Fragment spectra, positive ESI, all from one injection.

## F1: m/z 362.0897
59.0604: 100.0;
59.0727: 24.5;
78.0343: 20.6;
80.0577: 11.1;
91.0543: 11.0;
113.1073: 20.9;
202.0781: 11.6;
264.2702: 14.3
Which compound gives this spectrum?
By mass alone: 113.1073 C6H13N2+, 91.0543 C7H7+, 78.0343 C5H4N+, 59.0604 C2H7N2+. Candidate ion formulas, none certain: C16H17N3O5P+ (score 0.14, explains 81%). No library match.

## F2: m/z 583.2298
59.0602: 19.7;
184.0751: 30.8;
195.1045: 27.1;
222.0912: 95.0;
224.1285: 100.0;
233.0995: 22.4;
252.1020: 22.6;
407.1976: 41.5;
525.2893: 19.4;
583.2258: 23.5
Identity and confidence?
Mass differences fit C6H8O6 to 407.1976. By mass alone: 59.0602 C2H7N2+. Candidate ion formulas, none certain: C30H35N2O10+ (score 0.09, explains 77%). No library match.

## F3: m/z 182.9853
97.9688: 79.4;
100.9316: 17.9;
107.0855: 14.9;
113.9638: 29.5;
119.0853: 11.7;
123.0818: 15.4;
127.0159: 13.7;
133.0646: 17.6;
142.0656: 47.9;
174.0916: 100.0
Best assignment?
Formula: undetermined. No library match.

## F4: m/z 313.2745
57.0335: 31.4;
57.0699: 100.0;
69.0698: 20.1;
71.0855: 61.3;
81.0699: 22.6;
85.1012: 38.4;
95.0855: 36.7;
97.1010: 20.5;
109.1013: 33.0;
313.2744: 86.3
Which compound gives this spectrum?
Probably MG 16:0, C19H38O4, as [M+H-H2O]+. (p = 0.82).
Fragment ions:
  m/z 313.2744 precursor
  m/z 109.1013 C8H13+
  m/z 97.1010 C7H13+
  m/z 95.0855 C7H11+
  m/z 85.1012 C6H13+
  m/z 81.0699 C6H9+
  m/z 71.0855 C5H11+
  m/z 69.0698 C5H9+
  m/z 57.0699 C4H9+
  m/z 57.0335 C3H5O+

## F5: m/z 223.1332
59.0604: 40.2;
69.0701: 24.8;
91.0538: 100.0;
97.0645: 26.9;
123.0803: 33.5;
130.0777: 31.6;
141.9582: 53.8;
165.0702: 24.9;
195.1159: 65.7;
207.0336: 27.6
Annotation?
By mass alone: 123.0803 C8H11O+, 97.0645 C6H9O+, 91.0538 C7H7+, 69.0701 C5H9+, 59.0604 C2H7N2+. Formula: undetermined. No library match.

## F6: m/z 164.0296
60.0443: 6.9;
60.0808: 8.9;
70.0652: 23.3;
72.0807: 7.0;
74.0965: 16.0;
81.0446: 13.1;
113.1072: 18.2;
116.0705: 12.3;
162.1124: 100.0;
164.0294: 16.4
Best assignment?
Formula: undetermined. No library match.

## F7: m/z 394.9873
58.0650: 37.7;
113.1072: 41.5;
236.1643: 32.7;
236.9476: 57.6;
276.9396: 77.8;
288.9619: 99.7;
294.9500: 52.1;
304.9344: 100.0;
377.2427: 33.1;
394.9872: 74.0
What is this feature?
By mass alone: 113.1072 C6H13N2+, 58.0650 C3H8N+. Formula: undetermined. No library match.

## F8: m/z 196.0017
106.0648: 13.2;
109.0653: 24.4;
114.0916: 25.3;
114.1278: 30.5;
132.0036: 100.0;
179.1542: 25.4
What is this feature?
Formula: undetermined. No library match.
